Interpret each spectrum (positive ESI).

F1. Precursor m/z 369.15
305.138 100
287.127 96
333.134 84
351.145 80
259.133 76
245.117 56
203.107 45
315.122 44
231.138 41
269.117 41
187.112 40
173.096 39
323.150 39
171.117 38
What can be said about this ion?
Low-mass fragments fit 171.117 C13H15+. No formula scored well. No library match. tR 4.8 min.

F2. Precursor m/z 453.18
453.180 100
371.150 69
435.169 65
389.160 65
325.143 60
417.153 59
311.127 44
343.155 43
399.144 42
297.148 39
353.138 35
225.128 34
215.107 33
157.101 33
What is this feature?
Low-mass fragments fit 157.101 C12H13+. No formula scored well. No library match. tR 4.8 min.

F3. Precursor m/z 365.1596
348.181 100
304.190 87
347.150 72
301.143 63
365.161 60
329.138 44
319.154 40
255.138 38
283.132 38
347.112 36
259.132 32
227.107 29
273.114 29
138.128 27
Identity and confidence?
Low-mass fragments fit 138.128 C9H16N+. No formula scored well. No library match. tR 4.8 min.

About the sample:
Source given for the study: environmental samples
Acquired on: Q Exactive
Preparation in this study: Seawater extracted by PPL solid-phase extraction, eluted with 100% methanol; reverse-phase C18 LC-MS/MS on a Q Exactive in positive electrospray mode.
Latitude and longitude as deposited: 34.85 N, 121.56 W
Material: seawater dissolved organic matter
Extract: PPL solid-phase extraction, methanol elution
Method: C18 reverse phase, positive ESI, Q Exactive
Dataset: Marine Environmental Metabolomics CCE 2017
